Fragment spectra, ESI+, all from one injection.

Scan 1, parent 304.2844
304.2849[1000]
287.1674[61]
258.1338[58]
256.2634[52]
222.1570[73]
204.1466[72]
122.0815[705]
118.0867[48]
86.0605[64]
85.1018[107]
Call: Likely formula C17H37NO3 ([M+H]+, ion C17H38NO3+). RT 540 s.
Peak assignments: 85.1018 C6H13+; 86.0605 C4H8NO+; 118.0867 C5H12NO2+ loss of C12H26O; 122.0815 C4H12NO3+ loss of C13H26; 256.2634 C16H34NO+ loss of CH4O2; 304.2849 precursor
Structure candidates for C17H37NO3 [M+H]+, most likely first: 0.41 N,N-bis(2-hydroxyethyl)tridecan-1-amine oxide, CCCCCCCCCCCCC[N+]([O-])(CCO)CCO; 0.59 something else

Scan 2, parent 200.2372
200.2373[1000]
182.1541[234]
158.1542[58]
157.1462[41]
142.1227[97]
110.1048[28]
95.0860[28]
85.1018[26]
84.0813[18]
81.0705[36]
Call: Tentative composition C13H30N+. This spectrum alone may not be enough to confirm it. RT 540 s.

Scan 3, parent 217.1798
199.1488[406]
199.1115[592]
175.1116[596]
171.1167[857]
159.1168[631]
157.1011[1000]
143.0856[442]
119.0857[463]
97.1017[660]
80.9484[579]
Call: Tentative composition C12H25O3+. This spectrum alone may not be enough to confirm it. RT 545 s.

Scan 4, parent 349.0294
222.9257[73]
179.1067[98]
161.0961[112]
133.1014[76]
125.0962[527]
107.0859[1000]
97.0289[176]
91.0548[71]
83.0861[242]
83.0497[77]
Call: Formula candidates: C14H14BrN4O2+ 0.59; C17H14ClO4S+ 0.08. The first would be C14H13BrN4O2 as [M+H]+. Assuming C14H14BrN4O2+: peaks explained: 161.0961 C11H13O+, 133.1014 C10H13+, 107.0859 C8H11+, 97.0289 C5H5O2+, 91.0548 C7H7+, 83.0861 C6H11+, 83.0497 C5H7O+. RT 554 s.

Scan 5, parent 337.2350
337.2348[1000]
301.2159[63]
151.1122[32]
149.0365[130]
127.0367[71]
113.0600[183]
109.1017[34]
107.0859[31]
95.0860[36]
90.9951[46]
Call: Likely formula C18H34O4 ([M+Na]+, ion C18H34NaO4+). Another ion of the same compound would help confirm this. RT 566 s.
Peak assignments: 95.0860 C7H11+; 107.0859 C8H11+; 109.1017 C8H13+; 113.0600 C6H9O2+; 127.0367 C4H8NaO3+; 151.1122 C10H15O+ loss of C8H19NaO3; 337.2348 precursor

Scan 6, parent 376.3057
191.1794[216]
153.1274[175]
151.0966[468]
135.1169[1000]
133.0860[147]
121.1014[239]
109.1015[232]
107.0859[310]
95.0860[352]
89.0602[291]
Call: Likely formula C20H38O5 ([M+NH4]+, ion C20H42NO5+). RT 570 s.
Peak assignments: 95.0860 C7H11+; 107.0859 C8H11+; 109.1015 C8H13+; 121.1014 C9H13+; 135.1169 C10H15+; 151.0966 C6H15O4+; 153.1274 C10H17O+; 191.1794 C14H23+ loss of C6H19NO5

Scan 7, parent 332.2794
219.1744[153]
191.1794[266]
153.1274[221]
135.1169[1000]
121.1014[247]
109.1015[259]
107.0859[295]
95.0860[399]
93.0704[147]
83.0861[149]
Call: Likely formula C18H34O4 ([M+NH4]+, ion C18H38NO4+). RT 572 s.
Peak assignments: 83.0861 C6H11+; 93.0704 C7H9+; 95.0860 C7H11+; 107.0859 C8H11+; 109.1015 C8H13+; 121.1014 C9H13+; 135.1169 C10H15+ loss of C8H23NO4; 153.1274 C10H17O+ loss of C8H21NO3; 219.1744 C15H23O+ loss of C3H15NO3
Structure candidates for C18H34O4 [M+NH4]+, most likely first: 0.29 CC(C)CC(C)(C#CC(C)(CC(C)C)OCCO)OCCO; 0.71 something else

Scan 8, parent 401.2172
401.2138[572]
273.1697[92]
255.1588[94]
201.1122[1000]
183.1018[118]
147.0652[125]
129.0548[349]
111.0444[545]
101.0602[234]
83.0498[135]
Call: Possibly a dimer of the ion at 201.1122. Formula candidates: C20H33O8+ 0.85. The first would be C20H32O8 as [M+H]+. Assuming C20H33O8+: main product ions: 273.1697 C14H25O5+, 201.1122 C10H17O4+, 183.1018 C10H15O3+, 147.0652 C6H11O4+, 129.0548 C6H9O3+, 111.0444 C6H7O2+, 101.0602 C5H9O2+, 83.0498 C5H7O+. RT 572 s.

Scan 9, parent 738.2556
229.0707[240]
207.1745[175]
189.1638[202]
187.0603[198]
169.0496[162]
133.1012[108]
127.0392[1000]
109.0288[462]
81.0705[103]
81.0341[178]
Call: Small ions: 133.1012 C10H13+, 127.0392 C6H7O3+, 109.0288 C6H5O2+, 81.0705 C6H9+, 81.0341 C5H5O+. Formula candidates: C41H40NO12+ 0.20. RT 574 s.

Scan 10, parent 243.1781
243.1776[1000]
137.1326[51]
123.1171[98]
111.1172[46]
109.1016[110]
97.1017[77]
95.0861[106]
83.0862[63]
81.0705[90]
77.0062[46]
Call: Likely formula C14H26OS ([M+H]+, ion C14H27OS+). RT 577 s.
Peak assignments: 77.0062 C2H5OS+ loss of C12H22; 81.0705 C6H9+ loss of C8H18OS; 83.0862 C6H11+ loss of C8H16OS; 95.0861 C7H11+ loss of C7H16OS; 97.1017 C7H13+ loss of C7H14OS; 109.1016 C8H13+ loss of C6H14OS; 111.1172 C8H15+ loss of C6H12OS; 123.1171 C9H15+ loss of C5H12OS; 137.1326 C10H17+ loss of C4H10OS; 243.1776 precursor

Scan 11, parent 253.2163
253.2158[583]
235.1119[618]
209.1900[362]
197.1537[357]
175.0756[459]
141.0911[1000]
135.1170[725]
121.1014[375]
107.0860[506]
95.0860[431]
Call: Tentative composition C16H29O2+. RT 577 s.
Peak assignments: 95.0860 C7H11+ loss of C9H18O2; 107.0860 C8H11+ loss of C8H18O2; 121.1014 C9H13+ loss of C7H16O2; 135.1170 C10H15+ loss of C6H14O2; 141.0911 C8H13O2+ loss of C8H16; 197.1537 C12H21O2+ loss of C4H8; 209.1900 C14H25O+ loss of C2H4O; 253.2158 precursor

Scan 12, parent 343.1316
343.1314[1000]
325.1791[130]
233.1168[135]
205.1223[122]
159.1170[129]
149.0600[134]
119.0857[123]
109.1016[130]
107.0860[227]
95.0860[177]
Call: Small ions: 159.1170 C12H15+, 119.0857 C9H11+, 109.1016 C8H13+, 107.0860 C8H11+, 95.0860 C7H11+. Formula candidates: C18H20ClN4O+ 0.24. RT 583 s.

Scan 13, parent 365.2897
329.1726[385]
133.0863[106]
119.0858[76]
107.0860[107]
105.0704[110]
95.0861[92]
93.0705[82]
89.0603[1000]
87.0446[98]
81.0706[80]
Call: Small ions: 133.0863 C6H13O3+, 119.0858 C9H11+, 107.0860 C8H11+, 105.0704 C8H9+, 95.0861 C7H11+, 93.0705 C7H9+, 89.0603 C4H9O2+, 87.0446 C4H7O2+, 81.0706 C6H9+. Commonly read as 89.0603 (polyethylene glycol unit), though other structures fit. RT 585 s.

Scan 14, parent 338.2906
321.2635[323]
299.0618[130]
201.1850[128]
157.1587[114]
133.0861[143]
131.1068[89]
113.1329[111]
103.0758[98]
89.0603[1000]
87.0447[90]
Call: Small ions: 133.0861 C6H13O3+, 131.1068 C7H15O2+, 113.1329 C8H17+, 103.0758 C5H11O2+, 89.0603 C4H9O2+, 87.0447 C4H7O2+. Commonly read as 89.0603 (polyethylene glycol unit), though other structures fit. RT 586 s.

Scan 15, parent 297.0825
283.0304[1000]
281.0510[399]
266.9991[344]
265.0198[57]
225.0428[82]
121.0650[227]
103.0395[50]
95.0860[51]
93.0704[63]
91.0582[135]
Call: Reads as metal adduct ion. RT 587 s.

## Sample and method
Source given for the study: environmental samples
Acquired on: Q Exactive
Preparation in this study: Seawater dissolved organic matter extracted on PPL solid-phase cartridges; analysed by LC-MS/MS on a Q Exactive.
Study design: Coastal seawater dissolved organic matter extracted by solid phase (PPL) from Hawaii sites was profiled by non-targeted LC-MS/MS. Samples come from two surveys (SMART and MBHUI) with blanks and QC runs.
Setting: coastal survey (SMART)
Material: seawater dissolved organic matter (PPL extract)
Extract: PPL solid phase extraction
Data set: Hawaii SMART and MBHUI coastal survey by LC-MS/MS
Tags: DOM, Hawaii, Non-targeted LC-MS/MS
